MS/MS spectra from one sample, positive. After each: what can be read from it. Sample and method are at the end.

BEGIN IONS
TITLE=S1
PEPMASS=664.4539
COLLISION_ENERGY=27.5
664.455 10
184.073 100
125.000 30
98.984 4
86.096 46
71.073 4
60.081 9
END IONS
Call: Probably PC 26:1;O, C34H66NO9P, as [M+H]+.
Peak formulas, by exact mass: 664.455: C34H67NO9P+ precursor; 184.073: C5H15NO4P+; 125.000: C2H6O4P+; 86.096: C5H12N+; 60.081: C3H10N+

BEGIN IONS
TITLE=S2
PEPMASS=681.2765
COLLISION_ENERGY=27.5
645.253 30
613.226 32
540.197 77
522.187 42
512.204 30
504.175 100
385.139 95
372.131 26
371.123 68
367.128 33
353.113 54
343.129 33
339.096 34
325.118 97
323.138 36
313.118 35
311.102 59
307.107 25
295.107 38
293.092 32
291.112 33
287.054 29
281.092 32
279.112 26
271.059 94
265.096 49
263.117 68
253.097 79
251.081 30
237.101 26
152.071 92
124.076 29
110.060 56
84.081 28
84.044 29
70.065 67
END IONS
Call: Mass differences fit 2 H2O to 645.253. Low-mass fragments fit 152.071 C8H10NO2+, 124.076 C7H10NO+, 110.060 C6H8NO+, 84.081 C5H10N+, 84.044 C4H6NO+, 70.065 C4H8N+. Ranked ion formulas (unconfirmed): C34H41N4O11+ (100% of fragment height).

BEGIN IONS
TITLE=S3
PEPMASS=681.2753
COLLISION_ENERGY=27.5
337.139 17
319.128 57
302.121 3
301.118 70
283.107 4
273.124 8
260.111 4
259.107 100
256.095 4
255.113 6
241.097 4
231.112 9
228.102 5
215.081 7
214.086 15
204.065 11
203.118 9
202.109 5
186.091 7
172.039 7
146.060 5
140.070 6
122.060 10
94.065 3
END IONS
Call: Low-mass fragments fit 140.070 C7H10NO2+, 122.060 C7H8NO+.

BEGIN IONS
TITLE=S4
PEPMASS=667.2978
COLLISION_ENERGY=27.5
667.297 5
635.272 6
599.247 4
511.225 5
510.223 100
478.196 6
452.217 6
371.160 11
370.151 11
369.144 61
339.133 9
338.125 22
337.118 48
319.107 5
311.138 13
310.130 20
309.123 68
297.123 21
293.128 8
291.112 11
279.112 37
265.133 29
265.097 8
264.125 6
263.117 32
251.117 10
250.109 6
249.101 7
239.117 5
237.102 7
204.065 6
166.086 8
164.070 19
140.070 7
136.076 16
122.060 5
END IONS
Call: Likely formula C34H42N4O10 ([M+H]+, ion C34H43N4O10+).
Peak formulas, by exact mass: 667.297: C34H43N4O10+ precursor; 635.272: C33H39N4O9+; 599.247: C33H35N4O7+; 510.223: C27H32N3O7+; 478.196: C26H28N3O6+; 452.217: C25H30N3O5+; 371.160: C20H23N2O5+; 370.151: C20H22N2O5+•; 369.144: C20H21N2O5+; 339.133: C19H19N2O4+; 338.125: C19H18N2O4+•; 337.118: C19H17N2O4+; 319.107: C19H15N2O3+; 311.138: C18H19N2O3+; 310.130: C18H18N2O3+•; 309.123: C18H17N2O3+; 297.123: C17H17N2O3+; 293.128: C18H17N2O2+; 291.112: C18H15N2O2+; 279.112: C17H15N2O2+; 265.133: C17H17N2O+; 265.097: C16H13N2O2+; 263.117: C17H15N2O+; 251.117: C16H15N2O+; 249.101: C16H13N2O+; 239.117: C15H15N2O+; 237.102: C15H13N2O+; 204.065: C11H10NO3+; 166.086: C9H12NO2+; 164.070: C9H10NO2+; 140.070: C7H10NO2+; 136.076: C8H10NO+; 122.060: C7H8NO+

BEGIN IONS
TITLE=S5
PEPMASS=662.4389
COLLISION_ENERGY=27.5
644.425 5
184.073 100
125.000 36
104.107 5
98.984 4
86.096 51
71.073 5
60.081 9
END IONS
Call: Probably PS O-28:2, C34H64NO9P, as [M+H]+.
Peak formulas, by exact mass: 184.073: C5H15NO4P+; 125.000: C2H6O4P+; 104.107: C5H14NO+; 98.984: H4O4P+; 86.096: C5H12N+; 60.081: C3H10N+

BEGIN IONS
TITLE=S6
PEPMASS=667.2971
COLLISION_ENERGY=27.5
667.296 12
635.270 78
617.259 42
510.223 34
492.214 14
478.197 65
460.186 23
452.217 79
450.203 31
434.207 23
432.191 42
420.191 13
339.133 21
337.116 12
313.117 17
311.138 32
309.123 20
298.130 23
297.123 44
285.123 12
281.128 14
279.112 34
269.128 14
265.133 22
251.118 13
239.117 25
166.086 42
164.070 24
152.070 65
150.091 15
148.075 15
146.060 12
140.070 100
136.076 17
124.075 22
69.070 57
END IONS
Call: Tentatively COC(=O)C1C(=O)C2=C(C)C(CC3NC(=O)C(C)=C3CCO)=NC2C1c1[nH]c(CC2NC(=O)C(C(O)CO)=C2C)c(C)c1CCC(=O)O or a related isomer (C34H42N4O10, [M+H]+). Class: Tetrapyrroles and derivatives.
Possible structures for C34H42N4O10 [M+H]+ (probability): COC(=O)C1C(=O)C2=C(C)C(CC3NC(=O)C(C)=C3CCO)=NC2C1c1[nH]c(CC2NC(=O)C(C(O)CO)=C2C)c(C)c1CCC(=O)O: 0.28; something else: 0.72
Peak formulas, by exact mass: 667.296: C34H43N4O10+ precursor; 635.270: C33H39N4O9+; 617.259: C33H37N4O8+; 510.223: C27H32N3O7+; 478.197: C26H28N3O6+; 460.186: C26H26N3O5+; 452.217: C25H30N3O5+; 434.207: C25H28N3O4+; 432.191: C25H26N3O4+; 420.191: C24H26N3O4+; 339.133: C19H19N2O4+; 337.116: C19H17N2O4+; 313.117: C17H17N2O4+; 311.138: C18H19N2O3+; 309.123: C18H17N2O3+; 298.130: C17H18N2O3+•; 297.123: C17H17N2O3+; 285.123: C16H17N2O3+; 281.128: C17H17N2O2+; 279.112: C17H15N2O2+; 269.128: C16H17N2O2+; 265.133: C17H17N2O+; 251.118: C16H15N2O+; 239.117: C15H15N2O+; 166.086: C9H12NO2+; 164.070: C9H10NO2+; 152.070: C8H10NO2+; 150.091: C9H12NO+; 148.075: C9H10NO+; 146.060: C9H8NO+; 140.070: C7H10NO2+; 136.076: C8H10NO+; 124.075: C7H10NO+; 69.070: C5H9+

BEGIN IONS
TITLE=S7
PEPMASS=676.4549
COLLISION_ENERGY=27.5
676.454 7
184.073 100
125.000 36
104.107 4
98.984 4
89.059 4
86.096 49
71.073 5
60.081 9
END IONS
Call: Tentative composition C35H67NO9P+.
Peak formulas, by exact mass: 676.454: C35H67NO9P+ precursor; 184.073: C5H15NO4P+; 125.000: C2H6O4P+; 98.984: H4O4P+; 86.096: C5H12N+; 60.081: C3H10N+

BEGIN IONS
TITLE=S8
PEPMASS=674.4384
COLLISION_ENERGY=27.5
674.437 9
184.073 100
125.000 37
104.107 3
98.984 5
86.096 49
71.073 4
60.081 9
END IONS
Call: Tentative composition C35H65NO9P+. Class: Glycerophospholipids.
Peak formulas, by exact mass: 674.437: C35H65NO9P+ precursor; 184.073: C5H15NO4P+; 125.000: C2H6O4P+; 98.984: H4O4P+; 86.096: C5H12N+; 60.081: C3H10N+

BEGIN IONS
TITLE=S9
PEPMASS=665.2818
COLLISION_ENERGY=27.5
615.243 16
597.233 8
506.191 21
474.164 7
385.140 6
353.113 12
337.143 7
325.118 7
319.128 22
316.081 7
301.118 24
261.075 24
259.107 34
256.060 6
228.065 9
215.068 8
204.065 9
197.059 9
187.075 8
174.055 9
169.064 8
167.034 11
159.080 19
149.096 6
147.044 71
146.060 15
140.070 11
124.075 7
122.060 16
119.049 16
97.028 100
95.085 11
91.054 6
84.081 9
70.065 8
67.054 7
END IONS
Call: Low-mass fragments fit 149.096 C10H13O+, 140.070 C7H10NO2+, 124.075 C7H10NO+, 122.060 C7H8NO+, 97.028 C5H5O2+, 95.085 C7H11+, 91.054 C7H7+, 84.081 C5H10N+, 70.065 C4H8N+, 67.054 C5H7+. Ranked ion formulas (unconfirmed): C34H41N4O10+ (100% of fragment height).

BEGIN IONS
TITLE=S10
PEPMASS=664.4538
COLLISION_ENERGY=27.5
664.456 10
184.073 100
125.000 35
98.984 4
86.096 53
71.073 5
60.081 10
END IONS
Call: Probably PC 26:1;O, C34H66NO9P, as [M+H]+.
Peak formulas, by exact mass: 664.456: C34H67NO9P+ precursor; 184.073: C5H15NO4P+; 125.000: C2H6O4P+; 98.984: H4O4P+; 86.096: C5H12N+; 60.081: C3H10N+

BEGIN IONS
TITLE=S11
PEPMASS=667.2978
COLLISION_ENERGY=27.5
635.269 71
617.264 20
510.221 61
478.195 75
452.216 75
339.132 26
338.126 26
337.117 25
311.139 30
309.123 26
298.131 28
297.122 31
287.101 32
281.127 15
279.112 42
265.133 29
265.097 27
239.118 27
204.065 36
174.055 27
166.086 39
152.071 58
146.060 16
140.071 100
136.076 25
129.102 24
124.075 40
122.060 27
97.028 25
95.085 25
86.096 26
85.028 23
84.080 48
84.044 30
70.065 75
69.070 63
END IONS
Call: Low-mass fragments fit 152.071 C8H10NO2+, 140.071 C7H10NO2+, 136.076 C8H10NO+, 129.102 C6H13N2O+, 124.075 C7H10NO+, 122.060 C7H8NO+, 97.028 C5H5O2+, 95.085 C7H11+, 86.096 C5H12N+, 85.028 C4H5O2+, 84.080 C5H10N+, 84.044 C4H6NO+, 70.065 C4H8N+, 69.070 C5H9+.

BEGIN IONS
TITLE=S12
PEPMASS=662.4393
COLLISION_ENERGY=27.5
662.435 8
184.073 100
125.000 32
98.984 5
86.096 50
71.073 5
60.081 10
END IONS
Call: Probably PS O-28:2, C34H64NO9P, as [M+H]+.
Peak formulas, by exact mass: 662.435: C34H65NO9P+ precursor; 184.073: C5H15NO4P+; 125.000: C2H6O4P+; 98.984: H4O4P+; 86.096: C5H12N+; 60.081: C3H10N+

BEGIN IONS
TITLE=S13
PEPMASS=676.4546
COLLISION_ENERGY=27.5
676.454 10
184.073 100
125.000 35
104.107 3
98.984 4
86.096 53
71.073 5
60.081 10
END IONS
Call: Tentative composition C35H67NO9P+.
Peak formulas, by exact mass: 676.454: C35H67NO9P+ precursor; 184.073: C5H15NO4P+; 125.000: C2H6O4P+; 86.096: C5H12N+; 60.081: C3H10N+

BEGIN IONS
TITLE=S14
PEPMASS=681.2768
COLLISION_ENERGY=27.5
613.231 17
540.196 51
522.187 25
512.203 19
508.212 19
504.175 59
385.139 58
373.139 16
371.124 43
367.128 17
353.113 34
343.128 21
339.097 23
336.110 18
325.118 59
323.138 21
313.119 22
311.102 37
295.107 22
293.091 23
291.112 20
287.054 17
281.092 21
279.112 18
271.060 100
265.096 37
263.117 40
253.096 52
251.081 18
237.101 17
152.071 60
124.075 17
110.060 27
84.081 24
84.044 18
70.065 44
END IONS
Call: Low-mass fragments fit 152.071 C8H10NO2+, 124.075 C7H10NO+, 110.060 C6H8NO+, 84.081 C5H10N+, 84.044 C4H6NO+, 70.065 C4H8N+.

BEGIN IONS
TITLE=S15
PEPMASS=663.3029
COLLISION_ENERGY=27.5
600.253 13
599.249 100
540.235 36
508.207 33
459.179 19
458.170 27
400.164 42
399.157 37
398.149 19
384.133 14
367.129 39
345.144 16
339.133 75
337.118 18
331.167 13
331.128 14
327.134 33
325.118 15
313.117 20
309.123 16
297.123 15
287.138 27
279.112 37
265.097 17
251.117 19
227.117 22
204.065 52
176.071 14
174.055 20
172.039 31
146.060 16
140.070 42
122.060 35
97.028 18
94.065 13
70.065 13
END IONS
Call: Low-mass fragments fit 140.070 C7H10NO2+, 122.060 C7H8NO+, 97.028 C5H5O2+, 94.065 C6H8N+, 70.065 C4H8N+.

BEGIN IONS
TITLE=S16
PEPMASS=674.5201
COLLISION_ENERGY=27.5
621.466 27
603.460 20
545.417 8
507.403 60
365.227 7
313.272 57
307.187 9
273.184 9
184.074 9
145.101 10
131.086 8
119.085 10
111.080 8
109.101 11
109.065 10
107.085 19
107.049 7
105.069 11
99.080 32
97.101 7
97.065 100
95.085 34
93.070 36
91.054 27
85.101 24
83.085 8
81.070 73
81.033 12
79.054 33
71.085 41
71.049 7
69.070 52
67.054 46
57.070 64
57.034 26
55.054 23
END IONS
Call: Ranked ion formulas (unconfirmed): C37H72NO9+ (89% of fragment height). Assuming C37H72NO9+: assigned ions: 603.460 C37H63O6+, 545.417 C34H57O5+, 313.272 C19H37O3+, 273.184 C18H25O2+, 145.101 C11H13+, 131.086 C10H11+, 119.085 C9H11+, 111.080 C7H11O+, 109.101 C8H13+, 109.065 C7H9O+, 107.085 C8H11+, 107.049 C7H7O+, 105.069 C8H9+, 99.080 C6H11O+, 97.101 C7H13+, 97.065 C6H9O+, 95.085 C7H11+, 93.070 C7H9+, 91.054 C7H7+, 85.101 C6H13+, 83.085 C6H11+, 81.070 C6H9+, 81.033 C5H5O+, 79.054 C6H7+, 71.085 C5H11+, 71.049 C4H7O+, 69.070 C5H9+, 67.054 C5H7+, 57.070 C4H9+, 57.034 C3H5O+, 55.054 C4H7+.

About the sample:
Organism listed for the study: Glycine max
Instrument: Q Exactive
Title: Reference metabolome of Glycine max, several tissues, redundant spectra removed
